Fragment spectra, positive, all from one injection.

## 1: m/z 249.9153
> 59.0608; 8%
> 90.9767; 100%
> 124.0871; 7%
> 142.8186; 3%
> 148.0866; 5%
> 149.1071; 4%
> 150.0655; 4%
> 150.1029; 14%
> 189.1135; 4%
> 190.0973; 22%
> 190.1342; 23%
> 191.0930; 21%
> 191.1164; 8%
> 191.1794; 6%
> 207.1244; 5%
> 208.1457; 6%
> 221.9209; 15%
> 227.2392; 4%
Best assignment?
Mass differences fit CO to 221.9209. Formula: undetermined. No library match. Elutes at 830 s.

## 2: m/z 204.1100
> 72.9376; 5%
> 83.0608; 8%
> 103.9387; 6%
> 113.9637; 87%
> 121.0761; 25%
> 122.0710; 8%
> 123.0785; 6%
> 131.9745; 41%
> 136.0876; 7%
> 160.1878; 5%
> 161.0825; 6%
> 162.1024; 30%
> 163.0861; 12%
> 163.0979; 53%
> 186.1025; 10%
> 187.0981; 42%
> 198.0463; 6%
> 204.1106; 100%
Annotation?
Formula: undetermined. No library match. Elutes at 808 s.

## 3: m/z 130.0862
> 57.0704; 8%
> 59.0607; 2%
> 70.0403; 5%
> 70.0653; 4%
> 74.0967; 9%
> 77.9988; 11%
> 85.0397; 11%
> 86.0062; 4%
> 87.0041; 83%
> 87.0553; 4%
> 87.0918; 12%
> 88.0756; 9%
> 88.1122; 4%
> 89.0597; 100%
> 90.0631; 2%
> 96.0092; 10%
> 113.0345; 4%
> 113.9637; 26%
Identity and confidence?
Ion formula C6H12NO2+; adduct and structure open. Elutes at 823 s.

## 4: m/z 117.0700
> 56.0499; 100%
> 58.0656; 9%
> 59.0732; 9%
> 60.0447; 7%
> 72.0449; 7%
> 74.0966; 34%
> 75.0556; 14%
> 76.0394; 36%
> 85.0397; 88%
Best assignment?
Formula: undetermined. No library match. Elutes at 821 s.

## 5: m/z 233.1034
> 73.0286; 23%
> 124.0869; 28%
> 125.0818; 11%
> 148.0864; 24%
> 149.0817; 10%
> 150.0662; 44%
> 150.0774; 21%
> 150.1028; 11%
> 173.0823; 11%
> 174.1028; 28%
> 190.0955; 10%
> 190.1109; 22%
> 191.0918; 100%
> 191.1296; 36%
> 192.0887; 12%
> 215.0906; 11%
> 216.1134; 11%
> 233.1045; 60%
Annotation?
Mass differences fit C2H4O2 to 173.0823. Formula: undetermined. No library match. Elutes at 824 s.

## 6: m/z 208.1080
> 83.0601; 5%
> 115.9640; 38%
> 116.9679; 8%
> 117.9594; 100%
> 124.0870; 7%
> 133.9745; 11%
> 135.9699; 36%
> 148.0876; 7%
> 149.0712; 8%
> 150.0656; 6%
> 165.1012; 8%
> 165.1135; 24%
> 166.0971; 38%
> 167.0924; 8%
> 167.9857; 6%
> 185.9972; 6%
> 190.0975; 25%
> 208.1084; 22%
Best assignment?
Best ion formula, uncertain: C10H14N3O2+. This spectrum alone may not be enough to confirm it. Much of the strong signal is not assigned to this ion. Elutes at 810 s.

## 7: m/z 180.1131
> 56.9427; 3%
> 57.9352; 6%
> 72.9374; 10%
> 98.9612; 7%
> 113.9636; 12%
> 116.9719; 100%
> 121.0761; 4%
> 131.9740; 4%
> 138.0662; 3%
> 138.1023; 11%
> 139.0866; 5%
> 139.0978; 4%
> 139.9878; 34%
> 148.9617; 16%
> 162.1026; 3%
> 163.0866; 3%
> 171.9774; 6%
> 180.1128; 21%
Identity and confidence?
Ion formula C9H14N3O+; adduct and structure open. Another ion of the same compound would help confirm this. Much of the strong signal is not assigned to this ion. Elutes at 822 s.

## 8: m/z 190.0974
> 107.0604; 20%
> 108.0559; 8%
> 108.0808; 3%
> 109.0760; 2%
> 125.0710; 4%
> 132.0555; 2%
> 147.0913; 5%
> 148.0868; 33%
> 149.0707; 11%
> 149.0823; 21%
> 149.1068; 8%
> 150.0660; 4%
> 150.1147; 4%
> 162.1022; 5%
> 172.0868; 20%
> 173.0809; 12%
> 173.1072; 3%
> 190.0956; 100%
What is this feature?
Mass differences fit H2O to 172.0868, CO to 162.1022, C2H2O to 148.0868, HNCO to 147.0913. Formula: undetermined. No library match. Elutes at 827 s.

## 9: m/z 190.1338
> 107.0604; 9% C6H7N2+
> 108.0558; 8% C5H6N3+
> 109.0762; 4% C6H9N2+
> 121.0759; 4% C7H9N2+
> 148.0868; 29% C8H10N3+
> 149.0706; 9%
> 149.0823; 18%
> 149.1070; 13% C9H13N2+
> 150.0661; 4%
> 150.1026; 8% C8H12N3+
> 150.1152; 4% C9H14N2+•
> 151.1105; 6% C8H13N3+•
> 162.1024; 5% C9H12N3+
> 172.0868; 21%
> 173.0813; 15%
> 173.1075; 7% C11H13N2+
> 175.1104; 4% C10H13N3+•
> 190.1340; 100% precursor
What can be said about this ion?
Best ion formula, uncertain: C11H16N3+. This spectrum alone may not be enough to confirm it. Elutes at 828 s.

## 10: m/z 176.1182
> 94.0651; 3% C6H8N+
> 133.0760; 4% C8H9N2+
> 134.0712; 10% C7H8N3+
> 135.0548; 3%
> 135.0661; 4%
> 135.0914; 10% C8H11N2+
> 136.0866; 8% C7H10N3+
> 136.0991; 9% C8H12N2+•
> 148.0866; 8% C8H10N3+
> 149.0820; 2%
> 149.1073; 3% C9H13N2+
> 150.1023; 2% C8H12N3+
> 154.0972; 2%
> 158.0712; 5%
> 159.0655; 3%
> 159.0916; 4% C10H11N2+
> 161.0945; 2% C9H11N3+•
> 176.1182; 100% precursor
What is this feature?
Best ion formula, uncertain: C10H14N3+. This spectrum alone may not be enough to confirm it. Elutes at 826 s.

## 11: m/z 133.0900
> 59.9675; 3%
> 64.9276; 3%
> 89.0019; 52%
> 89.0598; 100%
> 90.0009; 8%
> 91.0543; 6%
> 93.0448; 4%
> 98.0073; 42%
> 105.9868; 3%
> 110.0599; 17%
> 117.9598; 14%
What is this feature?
Formula: undetermined. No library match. Elutes at 821 s.

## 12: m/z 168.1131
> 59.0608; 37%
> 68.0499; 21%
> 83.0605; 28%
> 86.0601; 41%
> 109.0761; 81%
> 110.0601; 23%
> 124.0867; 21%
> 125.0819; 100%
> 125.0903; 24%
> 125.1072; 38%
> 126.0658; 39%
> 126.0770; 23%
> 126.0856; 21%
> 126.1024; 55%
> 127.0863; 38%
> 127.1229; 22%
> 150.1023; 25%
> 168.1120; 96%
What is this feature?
Mass differences fit H2O to 150.1023, C2H2O to 126.1024, C3H6 to 126.0658, HNCO to 125.1072. Formula: undetermined. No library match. Elutes at 829 s.

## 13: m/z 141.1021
> 55.0548; 6% C4H7+
> 56.0500; 8% C3H6N+
> 58.0656; 12% C3H8N+
> 59.0608; 26% C2H7N2+
> 74.0967; 23% C4H12N+
> 82.0653; 15% C5H8N+
> 83.0493; 19% C5H7O+
> 98.0713; 14%
> 99.0555; 7% C4H7N2O+
> 99.0917; 84% C5H11N2+
> 100.0506; 6%
> 100.0757; 19% C5H10NO+
> 100.1119; 6%
> 113.1071; 7% C6H13N2+
> 116.9719; 13%
> 118.9674; 28%
> 122.0714; 9%
> 141.1021; 100% precursor
Annotation?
C7H13N2O+; most likely C7H12N2O as [M+H]+. No structure assigned. Elutes at 828 s.

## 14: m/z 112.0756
> 56.0499; 2% C3H6N+
> 59.0608; 7%
> 67.0546; 2% C5H7+
> 69.0450; 7%
> 69.0702; 2% C5H9+
> 70.0290; 12% C3H4NO+
> 70.0402; 4%
> 70.0654; 27% C4H8N+
> 71.0494; 4% C4H7O+
> 83.0605; 13%
> 84.0444; 4% C4H6NO+
> 84.0555; 3%
> 84.0810; 2% C5H10N+
> 85.0398; 2%
> 94.0652; 4% C6H8N+
> 95.0491; 2% C6H7O+
> 95.0604; 2%
> 112.0757; 100% precursor
Annotation?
C6H10NO+; most likely C6H9NO as [M+H]+. No structure assigned. Elutes at 823 s.

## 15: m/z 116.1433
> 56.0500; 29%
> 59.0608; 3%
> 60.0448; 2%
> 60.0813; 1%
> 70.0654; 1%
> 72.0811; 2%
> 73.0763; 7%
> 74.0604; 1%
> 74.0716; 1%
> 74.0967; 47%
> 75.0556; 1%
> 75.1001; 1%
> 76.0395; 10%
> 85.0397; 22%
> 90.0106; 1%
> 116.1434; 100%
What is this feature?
C7H18N+; most likely C7H17N as [M+H]+. No structure assigned. Elutes at 827 s.

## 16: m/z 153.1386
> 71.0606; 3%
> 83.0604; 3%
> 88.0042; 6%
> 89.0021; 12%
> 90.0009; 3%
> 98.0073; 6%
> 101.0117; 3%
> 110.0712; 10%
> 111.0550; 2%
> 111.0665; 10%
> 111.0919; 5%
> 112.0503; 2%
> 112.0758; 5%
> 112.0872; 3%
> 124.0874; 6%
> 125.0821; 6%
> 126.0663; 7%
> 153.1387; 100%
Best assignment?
Best ion formula, uncertain: C9H17N2+. Another ion of the same compound would help confirm this. Elutes at 816 s.

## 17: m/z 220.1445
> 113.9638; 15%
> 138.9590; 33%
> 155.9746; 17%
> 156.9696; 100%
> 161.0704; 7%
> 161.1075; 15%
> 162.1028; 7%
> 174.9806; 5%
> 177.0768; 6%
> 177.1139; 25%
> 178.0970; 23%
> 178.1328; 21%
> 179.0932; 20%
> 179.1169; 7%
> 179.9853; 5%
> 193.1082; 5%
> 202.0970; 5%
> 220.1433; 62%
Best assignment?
Formula: undetermined. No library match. Elutes at 826 s.

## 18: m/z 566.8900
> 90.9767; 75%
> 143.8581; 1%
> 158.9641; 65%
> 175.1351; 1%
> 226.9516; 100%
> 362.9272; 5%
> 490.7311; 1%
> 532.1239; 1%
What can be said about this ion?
Likely inorganic or metal-containing ion. Elutes at 831 s.

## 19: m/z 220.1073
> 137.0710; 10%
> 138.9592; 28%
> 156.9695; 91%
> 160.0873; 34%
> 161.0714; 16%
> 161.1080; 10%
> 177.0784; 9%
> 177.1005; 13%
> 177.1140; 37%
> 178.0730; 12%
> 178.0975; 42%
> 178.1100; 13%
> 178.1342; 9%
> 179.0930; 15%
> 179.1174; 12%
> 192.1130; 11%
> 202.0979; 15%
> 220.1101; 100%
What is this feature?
Mass differences fit H2O to 202.0979, CO to 192.1130, C2H2O to 178.0975, C2H4O2 to 160.0873. Formula: undetermined. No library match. Elutes at 823 s.

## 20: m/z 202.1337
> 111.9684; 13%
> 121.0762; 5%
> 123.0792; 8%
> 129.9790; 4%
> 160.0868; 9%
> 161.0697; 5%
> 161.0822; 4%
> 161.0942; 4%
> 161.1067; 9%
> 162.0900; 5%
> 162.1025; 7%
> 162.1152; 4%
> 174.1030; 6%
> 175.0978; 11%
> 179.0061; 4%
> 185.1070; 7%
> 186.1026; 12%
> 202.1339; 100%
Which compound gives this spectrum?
Best ion formula, uncertain: C12H16N3+. Elutes at 829 s.

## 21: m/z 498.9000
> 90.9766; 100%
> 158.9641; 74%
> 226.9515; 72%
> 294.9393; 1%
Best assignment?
Likely salt cluster ion: C7H3O10F6Na6+. Elutes at 830 s.

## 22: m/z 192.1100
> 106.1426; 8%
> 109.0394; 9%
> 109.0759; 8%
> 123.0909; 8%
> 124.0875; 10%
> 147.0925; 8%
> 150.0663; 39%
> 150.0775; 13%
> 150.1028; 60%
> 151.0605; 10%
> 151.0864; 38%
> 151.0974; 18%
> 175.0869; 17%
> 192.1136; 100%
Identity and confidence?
Formula: undetermined. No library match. Elutes at 805 s.

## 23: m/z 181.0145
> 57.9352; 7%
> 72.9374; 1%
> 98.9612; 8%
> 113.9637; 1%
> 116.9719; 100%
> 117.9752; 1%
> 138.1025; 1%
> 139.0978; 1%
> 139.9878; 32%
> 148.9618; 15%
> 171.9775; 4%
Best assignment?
Likely inorganic or metal-containing ion. Elutes at 818 s.

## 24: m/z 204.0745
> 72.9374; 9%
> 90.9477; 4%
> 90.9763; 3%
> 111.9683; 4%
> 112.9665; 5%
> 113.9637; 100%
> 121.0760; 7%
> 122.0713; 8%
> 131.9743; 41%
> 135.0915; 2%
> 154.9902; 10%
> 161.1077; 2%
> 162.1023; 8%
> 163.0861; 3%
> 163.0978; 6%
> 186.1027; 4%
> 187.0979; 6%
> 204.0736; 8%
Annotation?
Best ion formula, uncertain: C8H11N3NaO2+. Another ion of the same compound would help confirm this. Much of the strong signal is not assigned to this ion. Elutes at 827 s.

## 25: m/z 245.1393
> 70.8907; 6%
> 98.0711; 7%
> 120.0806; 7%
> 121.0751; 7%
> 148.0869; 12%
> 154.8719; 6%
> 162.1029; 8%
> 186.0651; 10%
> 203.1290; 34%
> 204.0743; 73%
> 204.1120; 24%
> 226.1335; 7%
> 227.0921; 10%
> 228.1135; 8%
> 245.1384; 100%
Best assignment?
Mass differences fit NH3 to 228.1135, C2H2O to 203.1290. Formula: undetermined. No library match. Elutes at 825 s.

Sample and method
Mass spectrometer: Q Exactive
Sample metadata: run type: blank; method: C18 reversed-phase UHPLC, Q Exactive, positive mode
Title: Lab Serum Samples - No Phree Kit 020520
